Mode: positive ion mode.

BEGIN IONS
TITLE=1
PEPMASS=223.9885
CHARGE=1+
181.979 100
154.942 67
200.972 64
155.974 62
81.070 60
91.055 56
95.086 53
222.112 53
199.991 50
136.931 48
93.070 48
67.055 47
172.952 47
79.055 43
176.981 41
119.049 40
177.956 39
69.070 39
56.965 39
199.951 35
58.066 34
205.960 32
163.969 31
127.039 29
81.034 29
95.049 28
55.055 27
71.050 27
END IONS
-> Likely inorganic or metal-containing ion. This scan alone may not settle the call. Elutes at 1.3 min.

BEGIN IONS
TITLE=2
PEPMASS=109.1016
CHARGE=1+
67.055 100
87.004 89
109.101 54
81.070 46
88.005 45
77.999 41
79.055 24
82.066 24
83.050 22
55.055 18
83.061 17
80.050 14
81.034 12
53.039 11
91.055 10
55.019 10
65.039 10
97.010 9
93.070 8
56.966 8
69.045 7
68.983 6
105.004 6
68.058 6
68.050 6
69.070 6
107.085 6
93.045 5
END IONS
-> Tentative composition C8H13+. This scan alone may not settle the call. Elutes at 1.3 min.

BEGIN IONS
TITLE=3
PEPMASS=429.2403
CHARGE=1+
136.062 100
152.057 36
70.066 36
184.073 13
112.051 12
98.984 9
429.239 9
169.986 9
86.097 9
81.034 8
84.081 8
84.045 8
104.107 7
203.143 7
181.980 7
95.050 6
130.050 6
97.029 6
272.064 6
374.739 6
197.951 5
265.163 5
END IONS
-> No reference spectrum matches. No formula scored well. Small ions: 130.050 C5H8NO3+, 112.051 C4H6N3O+, 104.107 C5H14NO+, 97.029 C5H5O2+, 95.050 C6H7O+, 86.097 C5H12N+, 84.081 C5H10N+, 84.045 C4H6NO+, 81.034 C5H5O+, 70.066 C4H8N+. Possible markers: 70.066 (proline immonium). Elutes at 1.3 min.

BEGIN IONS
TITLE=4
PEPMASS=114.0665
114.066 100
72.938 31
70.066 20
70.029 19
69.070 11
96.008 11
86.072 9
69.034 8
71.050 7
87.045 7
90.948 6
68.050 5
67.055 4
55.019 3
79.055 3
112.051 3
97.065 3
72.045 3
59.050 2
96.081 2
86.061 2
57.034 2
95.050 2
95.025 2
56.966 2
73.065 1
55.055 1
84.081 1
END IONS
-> Tentative composition C4H8N3O+. This scan alone may not settle the call. Elutes at 1.3 min.

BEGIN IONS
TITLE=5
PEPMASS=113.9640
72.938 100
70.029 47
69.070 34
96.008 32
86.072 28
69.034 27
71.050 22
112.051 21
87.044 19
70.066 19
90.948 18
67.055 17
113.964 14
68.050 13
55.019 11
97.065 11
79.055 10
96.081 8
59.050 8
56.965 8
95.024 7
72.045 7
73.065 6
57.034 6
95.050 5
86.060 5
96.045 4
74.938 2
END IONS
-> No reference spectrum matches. No formula scored well. Elutes at 1.3 min.

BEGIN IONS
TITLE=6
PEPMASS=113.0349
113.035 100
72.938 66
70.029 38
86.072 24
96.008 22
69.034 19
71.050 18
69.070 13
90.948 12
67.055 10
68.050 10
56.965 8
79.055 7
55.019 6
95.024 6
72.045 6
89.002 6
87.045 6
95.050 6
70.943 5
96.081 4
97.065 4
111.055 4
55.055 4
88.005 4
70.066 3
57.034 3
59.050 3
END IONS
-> Composition C4H5N2O2+; not identified further. Elutes at 1.3 min.

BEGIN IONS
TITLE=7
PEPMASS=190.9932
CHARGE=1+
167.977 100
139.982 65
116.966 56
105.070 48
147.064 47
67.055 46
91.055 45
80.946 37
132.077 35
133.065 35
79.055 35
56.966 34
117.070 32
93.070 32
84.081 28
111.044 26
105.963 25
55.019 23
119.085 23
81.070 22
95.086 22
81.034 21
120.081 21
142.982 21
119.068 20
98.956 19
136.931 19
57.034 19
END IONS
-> Likely inorganic or metal-containing ion. This scan alone may not settle the call. Elutes at 1.3 min.

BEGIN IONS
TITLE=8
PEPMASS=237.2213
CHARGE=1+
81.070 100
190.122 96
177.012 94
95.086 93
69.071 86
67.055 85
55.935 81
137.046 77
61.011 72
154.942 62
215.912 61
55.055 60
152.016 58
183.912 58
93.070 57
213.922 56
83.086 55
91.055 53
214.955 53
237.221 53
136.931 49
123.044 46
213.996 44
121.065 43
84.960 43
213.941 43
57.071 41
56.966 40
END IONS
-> C16H29O+; most likely C16H28O as [M+H]+. No structure assigned. Some main peaks are unassigned, so the spectrum may be mixed. Elutes at 1.3 min.

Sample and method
Species: Mus musculus
Instrument: Q Exactive
This injection: method: C8 column, positive mode, Q Exactive; latitude and longitude as deposited: 35.19 N, 97.44 W; material: heart slices; extract: methanol-water (1:1); treatment: carnitine
Data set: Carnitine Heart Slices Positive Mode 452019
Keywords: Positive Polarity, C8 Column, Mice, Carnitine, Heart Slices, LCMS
